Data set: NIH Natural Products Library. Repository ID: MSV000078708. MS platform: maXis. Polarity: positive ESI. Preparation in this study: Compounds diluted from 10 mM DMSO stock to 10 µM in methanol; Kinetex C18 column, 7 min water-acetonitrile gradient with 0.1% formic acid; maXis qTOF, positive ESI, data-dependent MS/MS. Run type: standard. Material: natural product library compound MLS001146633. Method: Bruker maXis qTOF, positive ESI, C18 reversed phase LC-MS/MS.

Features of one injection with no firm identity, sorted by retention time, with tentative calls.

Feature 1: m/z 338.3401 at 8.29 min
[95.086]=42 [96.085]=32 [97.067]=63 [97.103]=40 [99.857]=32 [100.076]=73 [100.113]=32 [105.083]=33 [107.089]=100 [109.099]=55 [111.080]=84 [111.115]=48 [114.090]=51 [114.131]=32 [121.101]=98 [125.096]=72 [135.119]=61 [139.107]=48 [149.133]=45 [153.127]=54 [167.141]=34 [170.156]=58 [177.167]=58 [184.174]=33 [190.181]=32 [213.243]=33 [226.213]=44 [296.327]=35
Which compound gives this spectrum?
Best ion formula, uncertain: C22H44NO+. Some main peaks are unassigned, so the spectrum may be mixed.

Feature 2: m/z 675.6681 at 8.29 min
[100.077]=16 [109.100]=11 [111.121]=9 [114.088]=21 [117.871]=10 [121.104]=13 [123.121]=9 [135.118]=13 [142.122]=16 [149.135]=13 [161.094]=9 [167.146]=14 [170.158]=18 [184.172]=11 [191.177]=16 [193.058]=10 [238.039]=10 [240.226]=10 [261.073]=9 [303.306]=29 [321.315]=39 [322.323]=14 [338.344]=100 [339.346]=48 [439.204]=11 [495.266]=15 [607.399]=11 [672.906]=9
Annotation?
Best ion formula, uncertain: C44H87N2O2+. This scan alone may not settle the call.
Fragment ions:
338.344 C22H44NO+
321.315 C22H41O+
303.306 C22H39+
191.177 C9H23N2O2+
184.172 C11H22NO+
149.135 C11H17+
142.122 C8H16NO+
135.118 C10H15+
109.100 C8H13+
100.077 C5H10NO+

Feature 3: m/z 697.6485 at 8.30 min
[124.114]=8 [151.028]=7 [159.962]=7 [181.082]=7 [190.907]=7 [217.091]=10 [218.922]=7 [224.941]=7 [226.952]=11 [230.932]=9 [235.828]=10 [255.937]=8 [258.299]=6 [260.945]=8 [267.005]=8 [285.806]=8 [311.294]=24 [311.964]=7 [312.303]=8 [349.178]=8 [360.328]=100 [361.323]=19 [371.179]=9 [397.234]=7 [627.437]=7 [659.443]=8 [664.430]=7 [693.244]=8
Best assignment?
Best ion formula, uncertain: C44H86N2NaO2+. This ion alone may not settle the call.
Fragment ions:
311.294 C20H39O2+
124.114 C8H14N+

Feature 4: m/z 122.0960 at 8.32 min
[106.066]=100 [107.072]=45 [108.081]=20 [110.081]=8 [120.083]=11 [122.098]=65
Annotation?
Tentatively N,N-Dimethylaniline, CN(C)c1ccccc1 (C8H11N, [M+H]+).
Fragment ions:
122.098 precursor
108.081 C7H10N+
106.066 C7H8N+
Chance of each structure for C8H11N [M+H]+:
N,N-Dimethylaniline, CN(C)c1ccccc1: 0.59
2,4,6-Trimethylpyridine, Cc1cc(C)nc(C)c1: 0.05
other: 0.36

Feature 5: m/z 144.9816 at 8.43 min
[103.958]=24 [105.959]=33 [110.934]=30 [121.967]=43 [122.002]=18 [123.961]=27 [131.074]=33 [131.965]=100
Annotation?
Best ion formula, uncertain: C5H2N2NaS+. This scan alone may not settle the call. Some main peaks are unassigned, so the spectrum may be mixed.

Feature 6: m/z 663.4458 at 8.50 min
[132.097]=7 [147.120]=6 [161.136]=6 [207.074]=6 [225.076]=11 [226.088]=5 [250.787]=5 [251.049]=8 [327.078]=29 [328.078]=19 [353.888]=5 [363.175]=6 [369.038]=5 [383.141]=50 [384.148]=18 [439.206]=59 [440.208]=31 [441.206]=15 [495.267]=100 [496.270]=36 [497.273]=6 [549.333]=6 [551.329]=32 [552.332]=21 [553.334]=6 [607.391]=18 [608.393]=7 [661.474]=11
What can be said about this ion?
Likely Tris(2,4-di-tert-butylphenyl)phosphate, CC(C)(C)c1ccc(OP(=O)(Oc2ccc(C(C)(C)C)cc2C(C)(C)C)Oc2ccc(C(C)(C)C)cc2C(C)(C)C)c(C(C)(C)C)c1 (C42H63O4P, [M+H]+). Likely class: Organic phosphoric acids and derivatives.
Fragment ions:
607.391 C38H56O4P+
551.329 C34H48O4P+
495.267 C30H40O4P+
439.206 C26H32O4P+
383.141 C22H24O4P+
Chance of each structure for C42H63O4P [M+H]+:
Tris(2,4-di-tert-butylphenyl)phosphate, CC(C)(C)c1ccc(OP(=O)(Oc2ccc(C(C)(C)C)cc2C(C)(C)C)Oc2ccc(C(C)(C)C)cc2C(C)(C)C)c(C(C)(C)C)c1: 0.80
other: 0.20

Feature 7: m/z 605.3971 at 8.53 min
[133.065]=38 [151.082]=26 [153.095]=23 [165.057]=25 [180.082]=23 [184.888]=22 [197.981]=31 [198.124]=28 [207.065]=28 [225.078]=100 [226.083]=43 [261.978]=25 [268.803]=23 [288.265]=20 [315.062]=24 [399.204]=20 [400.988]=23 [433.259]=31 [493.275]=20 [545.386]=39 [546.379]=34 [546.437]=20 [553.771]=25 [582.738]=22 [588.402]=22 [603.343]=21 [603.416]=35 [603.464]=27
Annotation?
Best ion formula, uncertain: C33H58NaO8+. This scan alone may not settle the call.

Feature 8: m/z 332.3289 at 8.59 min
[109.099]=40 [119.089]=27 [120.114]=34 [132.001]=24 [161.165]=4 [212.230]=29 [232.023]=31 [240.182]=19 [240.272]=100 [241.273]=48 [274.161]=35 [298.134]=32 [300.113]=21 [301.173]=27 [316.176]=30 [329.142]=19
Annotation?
[M]+ of C23H42N; a weak lead is Benzyl-dimethyl-tetradecylammonium, CCCCCCCCCCCCCC[N+](C)(C)Cc1ccccc1 or something close to it. Some main peaks are unassigned, so the spectrum may be mixed.

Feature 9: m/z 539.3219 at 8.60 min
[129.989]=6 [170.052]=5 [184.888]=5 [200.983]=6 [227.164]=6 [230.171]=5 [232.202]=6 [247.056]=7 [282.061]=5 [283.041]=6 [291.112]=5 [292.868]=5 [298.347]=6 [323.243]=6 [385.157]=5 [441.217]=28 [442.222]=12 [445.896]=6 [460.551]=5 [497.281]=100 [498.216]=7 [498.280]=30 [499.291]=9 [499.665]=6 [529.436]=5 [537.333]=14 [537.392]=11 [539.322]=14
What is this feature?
Losses from the precursor: C3H6 to 497.281. Ranked ion formulas (unconfirmed): C29H47O9+ 0.12. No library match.

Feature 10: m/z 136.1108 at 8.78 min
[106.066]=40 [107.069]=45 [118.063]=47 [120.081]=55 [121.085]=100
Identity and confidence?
The ion is C9H14N+. Some main peaks are unassigned, so the spectrum may be mixed.

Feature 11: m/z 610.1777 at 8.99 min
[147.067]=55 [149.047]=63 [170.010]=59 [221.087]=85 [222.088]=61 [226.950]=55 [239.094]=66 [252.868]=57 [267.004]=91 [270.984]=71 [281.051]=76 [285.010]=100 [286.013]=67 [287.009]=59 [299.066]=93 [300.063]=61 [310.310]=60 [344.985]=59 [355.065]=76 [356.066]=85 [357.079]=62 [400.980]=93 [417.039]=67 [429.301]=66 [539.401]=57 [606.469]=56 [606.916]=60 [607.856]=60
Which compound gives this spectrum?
Best ion formula, uncertain: C27H32NO15+. This scan alone may not settle the call.
Fragment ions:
357.079 C15H17O10+
355.065 C15H15O10+
285.010 C7H9O12+
281.051 C9H13O10+
239.094 C12H15O5+
170.010 C6H4NO5+
147.067 C6H11O4+

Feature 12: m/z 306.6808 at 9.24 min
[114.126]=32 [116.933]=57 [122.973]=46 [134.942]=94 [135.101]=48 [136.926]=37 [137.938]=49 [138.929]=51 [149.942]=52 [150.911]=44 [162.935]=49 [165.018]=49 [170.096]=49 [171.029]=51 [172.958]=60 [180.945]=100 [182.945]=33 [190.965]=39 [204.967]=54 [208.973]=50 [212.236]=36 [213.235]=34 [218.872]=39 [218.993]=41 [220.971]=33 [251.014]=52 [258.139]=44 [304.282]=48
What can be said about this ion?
No formula scored well. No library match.

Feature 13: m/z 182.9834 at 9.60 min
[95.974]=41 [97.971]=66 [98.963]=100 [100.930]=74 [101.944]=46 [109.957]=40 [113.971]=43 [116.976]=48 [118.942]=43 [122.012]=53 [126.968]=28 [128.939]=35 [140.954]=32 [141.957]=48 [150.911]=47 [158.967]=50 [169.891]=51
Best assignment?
Likely inorganic or metal-containing ion. This scan alone may not settle the call.
